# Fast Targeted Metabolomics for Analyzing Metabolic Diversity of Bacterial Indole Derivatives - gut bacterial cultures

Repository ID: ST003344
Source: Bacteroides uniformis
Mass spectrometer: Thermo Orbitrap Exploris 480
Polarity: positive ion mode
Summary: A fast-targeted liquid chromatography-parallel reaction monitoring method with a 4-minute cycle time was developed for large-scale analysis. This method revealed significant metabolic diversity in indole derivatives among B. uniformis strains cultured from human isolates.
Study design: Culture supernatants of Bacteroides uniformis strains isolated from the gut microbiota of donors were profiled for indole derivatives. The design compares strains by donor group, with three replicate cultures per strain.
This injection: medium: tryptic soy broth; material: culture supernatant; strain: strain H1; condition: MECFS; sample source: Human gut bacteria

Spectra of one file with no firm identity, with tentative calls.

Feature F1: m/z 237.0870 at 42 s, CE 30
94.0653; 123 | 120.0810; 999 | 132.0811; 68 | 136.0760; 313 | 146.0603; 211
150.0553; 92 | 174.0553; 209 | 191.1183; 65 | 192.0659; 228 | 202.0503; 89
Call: Precursor loses CH3NO to 192.0659. [M+H]+ of C11H12N2O4, probably Formylkynurenine, NC(CC(=O)c1ccccc1NC=O)C(=O)O. Estimated probability 0.82.
Ranked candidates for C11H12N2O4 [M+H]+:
Formylkynurenine, NC(CC(=O)c1ccccc1NC=O)C(=O)O (0.82)
4-(2-aminophenyl)-2-formamido-4-oxobutanoic acid, Nc1ccccc1C(=O)CC(NC=O)C(=O)O (0.05)
not listed (0.13)

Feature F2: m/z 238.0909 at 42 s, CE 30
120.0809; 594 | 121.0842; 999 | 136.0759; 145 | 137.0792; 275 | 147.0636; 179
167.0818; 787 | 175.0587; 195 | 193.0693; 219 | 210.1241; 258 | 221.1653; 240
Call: Precursor loses CH3NO to 193.0693. Composition C11H13N2O4+; not identified further. The selected precursor is its M+1 isotope peak.

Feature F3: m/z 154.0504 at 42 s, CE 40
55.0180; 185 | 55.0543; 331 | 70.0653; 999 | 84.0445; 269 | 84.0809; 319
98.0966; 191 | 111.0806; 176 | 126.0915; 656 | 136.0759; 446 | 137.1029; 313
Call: Ion formula probably C7H8NO3+. A better scan would help confirm this.
